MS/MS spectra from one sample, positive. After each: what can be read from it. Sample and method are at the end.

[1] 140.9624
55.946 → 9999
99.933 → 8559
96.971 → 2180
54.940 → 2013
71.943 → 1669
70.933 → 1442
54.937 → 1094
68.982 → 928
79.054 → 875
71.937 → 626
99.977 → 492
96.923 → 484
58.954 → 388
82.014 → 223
Likely inorganic or metal-containing ion. RT 0.6 min.

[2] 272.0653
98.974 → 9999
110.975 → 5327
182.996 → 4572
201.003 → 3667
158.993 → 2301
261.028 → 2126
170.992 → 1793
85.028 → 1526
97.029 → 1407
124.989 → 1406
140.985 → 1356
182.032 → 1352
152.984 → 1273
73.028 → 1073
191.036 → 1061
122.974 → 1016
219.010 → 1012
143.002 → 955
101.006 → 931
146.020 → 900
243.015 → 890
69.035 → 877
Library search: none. Formula: undetermined. Small ions: 73.028 C3H5O2+, 69.035 C4H5O+. RT 0.7 min.

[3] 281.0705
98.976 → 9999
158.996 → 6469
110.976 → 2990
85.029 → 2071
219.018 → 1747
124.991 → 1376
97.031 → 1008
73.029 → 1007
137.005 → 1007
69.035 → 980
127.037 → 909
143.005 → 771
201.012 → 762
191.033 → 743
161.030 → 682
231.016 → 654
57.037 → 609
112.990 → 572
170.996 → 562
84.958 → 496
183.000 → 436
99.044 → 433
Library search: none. Formula: undetermined. Small ions: 85.029 C4H5O2+, 73.029 C3H5O2+, 69.035 C4H5O+. RT 0.7 min.

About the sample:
Source given for the study: unidentified soil organisms
Instrument: TripleTOF 5600
Method: positive mode, TripleTOF 5600
Material: soil
Data set: Nitrogen deposition soil samples
